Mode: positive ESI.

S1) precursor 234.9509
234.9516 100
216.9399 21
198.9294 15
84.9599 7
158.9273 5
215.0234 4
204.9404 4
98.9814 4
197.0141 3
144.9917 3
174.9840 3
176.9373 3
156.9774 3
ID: Likely inorganic or metal-containing ion. RT = 0.1 min

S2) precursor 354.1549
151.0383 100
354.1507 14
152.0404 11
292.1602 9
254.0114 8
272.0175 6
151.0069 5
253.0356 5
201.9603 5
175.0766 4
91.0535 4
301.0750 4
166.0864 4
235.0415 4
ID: Best ion formula, uncertain: C17H24NO7+. RT = 2.0 min.
Peak formulas, by exact mass: m/z 91.0535 C7H7+ | m/z 151.0383 C8H7O3+ | m/z 175.0766 C11H11O2+ (loss of C6H13NO5) | m/z 253.0356 C11H9O7+ (loss of C6H15N) | m/z 354.1507 C17H24NO7+ (precursor)

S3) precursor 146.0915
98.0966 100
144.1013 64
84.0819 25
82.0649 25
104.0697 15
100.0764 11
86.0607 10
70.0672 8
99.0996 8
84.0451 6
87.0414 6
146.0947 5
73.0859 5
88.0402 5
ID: C5H12N3O2+; most likely C5H11N3O2 as [M+H]+. No structure assigned. Some main peaks are unassigned, so the spectrum may be mixed. RT = 0.3 min

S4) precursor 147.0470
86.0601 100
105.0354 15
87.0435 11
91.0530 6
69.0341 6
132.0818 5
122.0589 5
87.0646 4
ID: Losses from the precursor: C2H2O to 105.0354. By mass alone: 87.0435 C4H7O2+, 86.0601 C4H8NO+. RT = 0.4 min

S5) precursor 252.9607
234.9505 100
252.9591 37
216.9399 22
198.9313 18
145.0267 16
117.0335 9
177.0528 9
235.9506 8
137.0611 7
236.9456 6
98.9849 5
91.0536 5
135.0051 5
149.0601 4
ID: Likely inorganic or metal-containing ion. RT = 2.1 min

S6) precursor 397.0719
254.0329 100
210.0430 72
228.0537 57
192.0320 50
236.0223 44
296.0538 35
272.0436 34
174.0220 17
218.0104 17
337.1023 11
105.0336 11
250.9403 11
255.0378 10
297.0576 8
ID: Candidate ion formulas, none certain: C16H17N2O8S+ (91% of fragment height). RT = 1.5 min

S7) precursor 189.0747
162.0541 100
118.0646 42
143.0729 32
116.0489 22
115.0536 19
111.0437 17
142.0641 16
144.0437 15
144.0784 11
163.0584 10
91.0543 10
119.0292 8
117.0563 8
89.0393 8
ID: Composition C11H10NO2+; not identified further. What was isolated is the M+1 isotope of that ion. RT = 1.0 min

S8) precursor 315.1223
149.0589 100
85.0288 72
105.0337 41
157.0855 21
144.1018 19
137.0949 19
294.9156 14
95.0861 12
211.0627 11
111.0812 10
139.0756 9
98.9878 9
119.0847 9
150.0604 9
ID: [M+H]+ of C18H18O5, probably Diethylene glycol dibenzoate, O=C(OCCOCCOC(=O)c1ccccc1)c1ccccc1. A better scan would help confirm this. RT = 2.5 min.
Peak formulas, by exact mass: m/z 85.0288 C4H5O2+ | m/z 95.0861 C7H11+ | m/z 105.0337 C7H5O+ benzoyl | m/z 111.0812 C7H11O+ | m/z 119.0847 C9H11+ (loss of C9H8O5) | m/z 137.0949 C9H13O+ (loss of C9H6O4) | m/z 139.0756 C8H11O2+ (loss of C10H8O3) | m/z 149.0589 C9H9O2+ (*CCOC(=O)c1ccccc1) | m/z 157.0855 C8H13O3+ (loss of C10H6O2)
Ranked candidates for C18H18O5 [M+H]+: Diethylene glycol dibenzoate, O=C(OCCOCCOC(=O)c1ccccc1)c1ccccc1 76% | other 24%

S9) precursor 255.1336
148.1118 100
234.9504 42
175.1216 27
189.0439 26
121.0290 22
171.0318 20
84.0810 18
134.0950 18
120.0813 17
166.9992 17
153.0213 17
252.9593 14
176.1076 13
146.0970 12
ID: Best ion formula, uncertain: C12H19N2O4+. A better scan would help confirm this. RT = 0.8 min.
Peak formulas, by exact mass: m/z 84.0810 C5H10N+ (loss of C7H9NO4) | m/z 120.0813 C8H10N+ (loss of C4H9NO4) | m/z 121.0290 C7H5O2+ (loss of C5H14N2O2) | m/z 134.0950 C9H12N+ (loss of C3H7NO4) | m/z 146.0970 C10H12N+ (loss of C2H7NO4) | m/z 148.1118 C10H14N+ (loss of C2H5NO4) | m/z 175.1216 C11H15N2+ (loss of CH4O4) | m/z 176.1076 C11H14NO+ (loss of CH5NO3)

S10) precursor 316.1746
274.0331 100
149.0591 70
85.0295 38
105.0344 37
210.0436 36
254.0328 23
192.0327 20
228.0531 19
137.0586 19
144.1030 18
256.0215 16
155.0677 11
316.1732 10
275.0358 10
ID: Composition C15H26NO6+; not identified further. A better scan would help confirm this. Some main peaks are unassigned, so the spectrum may be mixed. RT = 1.5 min

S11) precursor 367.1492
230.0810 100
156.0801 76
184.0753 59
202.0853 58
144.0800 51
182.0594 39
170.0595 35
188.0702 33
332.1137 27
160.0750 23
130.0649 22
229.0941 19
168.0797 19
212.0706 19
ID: Possibly a dimer of the ion at 184.0753. Candidate ion formulas, none certain: C17H23N2O7+ (93% of fragment height). Losses from the precursor: H2O + NH3 to 332.1137. RT = 0.5 min

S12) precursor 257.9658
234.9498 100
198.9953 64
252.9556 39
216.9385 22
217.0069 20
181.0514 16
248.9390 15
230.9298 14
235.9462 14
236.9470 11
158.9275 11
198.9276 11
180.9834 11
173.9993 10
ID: Likely inorganic or metal-containing ion. RT = 0.1 min

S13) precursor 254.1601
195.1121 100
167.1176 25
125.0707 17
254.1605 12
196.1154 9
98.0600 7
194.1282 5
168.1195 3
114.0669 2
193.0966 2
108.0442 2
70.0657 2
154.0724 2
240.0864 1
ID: Tentatively Verpacamide A, NC(N)=NCCCC1NC(=O)C2CCCN2C1=O or a related isomer (C11H19N5O2, [M+H]+). Likely class: Carboxylic acids and derivatives. RT = 0.4 min.
Peak formulas, by exact mass: m/z 98.0600 C5H8NO+ (loss of C6H12N4O) | m/z 125.0707 C6H9N2O+ (loss of C5H11N3O) | m/z 167.1176 C9H15N2O+ (loss of C2H5N3O) | m/z 194.1282 C10H16N3O+ (loss of CH4N2O) | m/z 195.1121 C10H15N2O2+ (loss of CH5N3) | m/z 254.1605 C11H20N5O2+ (precursor)
Ranked candidates for C11H19N5O2 [M+H]+: Verpacamide A, NC(N)=NCCCC1NC(=O)C2CCCN2C1=O 59% | other 41%

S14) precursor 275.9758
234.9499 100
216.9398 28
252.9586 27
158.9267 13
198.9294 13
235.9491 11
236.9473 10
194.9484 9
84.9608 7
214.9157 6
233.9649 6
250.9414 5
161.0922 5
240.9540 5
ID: Likely inorganic or metal-containing ion. RT = 2.2 min

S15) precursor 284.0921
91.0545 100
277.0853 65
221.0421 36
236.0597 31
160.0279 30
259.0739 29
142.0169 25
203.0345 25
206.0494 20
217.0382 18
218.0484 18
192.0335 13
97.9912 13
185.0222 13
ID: By mass alone: 91.0545 C7H7+. RT = 1.8 min

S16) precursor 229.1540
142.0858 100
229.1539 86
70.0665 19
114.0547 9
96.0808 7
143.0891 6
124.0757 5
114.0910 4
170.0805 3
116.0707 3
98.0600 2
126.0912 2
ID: [M]+ of C11H21N2O3; best candidate, uncertain: Tmap, CC(C(=O)N1CCCC1C(=O)[O-])[N+](C)(C)C. RT = 0.4 min.
Peak formulas, by exact mass: m/z 70.0665 C4H8N+ (loss of C7H13NO3) | m/z 96.0808 C6H10N+ (loss of C5H11NO3) | m/z 114.0547 C5H8NO2+ (loss of C6H13NO) | m/z 114.0910 C6H12NO+ (loss of C5H9NO2) | m/z 124.0757 C7H10NO+ (loss of C4H11NO2) | m/z 142.0858 C7H12NO2+ (loss of C4H9NO) | m/z 229.1539 C11H21N2O3+ (precursor)
Ranked candidates: Tmap, CC(C(=O)N1CCCC1C(=O)[O-])[N+](C)(C)C as [M]+ 69% | C[N+](C)(C)CCC(=O)N1CCCC1C(=O)O as [M]+ (in silico) 3% | other 28%

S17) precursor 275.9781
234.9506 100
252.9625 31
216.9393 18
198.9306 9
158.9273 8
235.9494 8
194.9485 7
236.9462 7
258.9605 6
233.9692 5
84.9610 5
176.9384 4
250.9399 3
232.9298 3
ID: Likely inorganic or metal-containing ion. RT = 0.2 min

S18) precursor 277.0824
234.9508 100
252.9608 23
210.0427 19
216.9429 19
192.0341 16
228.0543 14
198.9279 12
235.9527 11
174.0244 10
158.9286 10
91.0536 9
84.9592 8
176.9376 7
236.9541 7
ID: Likely inorganic or metal-containing ion. A better scan would help confirm this. RT = 1.7 min

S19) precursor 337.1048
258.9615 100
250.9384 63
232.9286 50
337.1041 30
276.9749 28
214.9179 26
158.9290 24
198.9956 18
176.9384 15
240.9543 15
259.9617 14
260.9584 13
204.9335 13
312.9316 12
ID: Best ion formula, uncertain: C18H18NaO5+. This ion alone may not settle the call. Some main peaks are unassigned, so the spectrum may be mixed. RT = 0.0 min

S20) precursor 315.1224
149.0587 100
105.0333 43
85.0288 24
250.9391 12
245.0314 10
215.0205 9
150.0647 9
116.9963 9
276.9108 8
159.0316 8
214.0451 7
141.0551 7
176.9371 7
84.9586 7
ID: [M+H]+ of C18H18O5, probably Diethylene glycol dibenzoate, O=C(OCCOCCOC(=O)c1ccccc1)c1ccccc1. RT = 1.1 min.
Peak formulas, by exact mass: m/z 85.0288 C4H5O2+ | m/z 105.0333 C7H5O+ benzoyl | m/z 141.0551 C7H9O3+ (loss of C11H10O2) | m/z 149.0587 C9H9O2+ (*CCOC(=O)c1ccccc1)
Ranked candidates for C18H18O5 [M+H]+: Diethylene glycol dibenzoate, O=C(OCCOCCOC(=O)c1ccccc1)c1ccccc1 79% | other 21%

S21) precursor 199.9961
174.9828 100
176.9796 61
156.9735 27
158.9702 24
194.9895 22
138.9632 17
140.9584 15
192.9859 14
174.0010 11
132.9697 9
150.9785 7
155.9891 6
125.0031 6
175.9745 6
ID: Likely inorganic or metal-containing ion. RT = 0.1 min

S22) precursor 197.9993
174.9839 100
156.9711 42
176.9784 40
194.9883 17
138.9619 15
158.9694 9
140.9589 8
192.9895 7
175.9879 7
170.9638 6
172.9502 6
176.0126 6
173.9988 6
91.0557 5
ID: Likely inorganic or metal-containing ion. RT = 2.0 min

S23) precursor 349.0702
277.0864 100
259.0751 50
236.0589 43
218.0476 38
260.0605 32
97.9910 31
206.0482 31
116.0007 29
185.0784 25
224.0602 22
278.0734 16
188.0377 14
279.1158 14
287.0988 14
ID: Candidate ion formulas, none certain: C12H17N2O8S+ (93% of fragment height). RT = 1.7 min

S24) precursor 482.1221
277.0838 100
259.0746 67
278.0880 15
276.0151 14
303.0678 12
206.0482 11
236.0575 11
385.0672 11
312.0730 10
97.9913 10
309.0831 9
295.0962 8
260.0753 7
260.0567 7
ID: Candidate ion formulas, none certain: C21H25NO10P+ (100% of fragment height). RT = 1.6 min

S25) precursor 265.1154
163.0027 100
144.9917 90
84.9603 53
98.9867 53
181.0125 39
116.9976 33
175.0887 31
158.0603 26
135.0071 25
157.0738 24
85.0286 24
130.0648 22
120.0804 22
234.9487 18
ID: [M+H]+ of C13H16N2O4, probably Phenylacetylglutamine, NC(=O)CCC(NC(=O)Cc1ccccc1)C(=O)O. Some main peaks are unassigned, so the spectrum may be mixed. RT = 2.2 min

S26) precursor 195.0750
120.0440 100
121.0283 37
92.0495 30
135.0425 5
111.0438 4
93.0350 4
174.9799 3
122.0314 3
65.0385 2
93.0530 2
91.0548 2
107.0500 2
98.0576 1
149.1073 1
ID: [M+H]+ of C9H10N2O3, probably 4-Aminohippuric acid, Nc1ccc(C(=O)NCC(=O)O)cc1. Likely class: Benzene and substituted derivatives. RT = 0.8 min.
Peak formulas, by exact mass: m/z 92.0495 C6H6N+ (*c1ccc(N)cc1) | m/z 93.0350 C6H5O+ (loss of C3H6N2O2) | m/z 111.0438 C6H7O2+ (loss of C3H4N2O) | m/z 120.0440 C7H6NO+ (*C(=O)c1ccc(N)cc1) | m/z 121.0283 C7H5O2+ (loss of C2H6N2O) | m/z 135.0425 C8H7O2+ (loss of CH4N2O)
Ranked candidates for C9H10N2O3 [M+H]+: 4-Aminohippuric acid, Nc1ccc(C(=O)NCC(=O)O)cc1 82% | other 18%

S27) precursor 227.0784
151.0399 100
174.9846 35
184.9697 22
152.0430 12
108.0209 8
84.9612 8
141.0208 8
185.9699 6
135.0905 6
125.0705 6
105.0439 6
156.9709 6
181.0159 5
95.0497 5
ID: Best ion formula, uncertain: C11H12N2NaO2+. This ion alone may not settle the call. RT = 0.9 min.
Peak formulas, by exact mass: m/z 95.0497 C6H7O+ (loss of C5H5N2NaO) | m/z 125.0705 C6H9N2O+ (loss of C5H3NaO)

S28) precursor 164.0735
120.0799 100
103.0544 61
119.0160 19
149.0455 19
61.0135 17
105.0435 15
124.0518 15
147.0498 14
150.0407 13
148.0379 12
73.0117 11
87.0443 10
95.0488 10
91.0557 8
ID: Losses from the precursor: C2H7N to 119.0160. By mass alone: 87.0443 C4H7O2+. RT = 0.4 min

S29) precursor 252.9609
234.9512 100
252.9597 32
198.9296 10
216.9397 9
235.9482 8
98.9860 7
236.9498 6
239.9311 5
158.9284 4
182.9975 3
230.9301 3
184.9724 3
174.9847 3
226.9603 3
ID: Likely inorganic or metal-containing ion. RT = 0.1 min

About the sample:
Organism: Homo sapiens
Mass spectrometer: impact
Method: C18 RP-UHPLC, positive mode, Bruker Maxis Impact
Clinical group: type 1 diabetes
Material: Urine
Title: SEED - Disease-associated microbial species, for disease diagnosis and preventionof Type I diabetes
Keywords: SEED Grants, GNPS, Metabolomics, Type 1 Diabetes
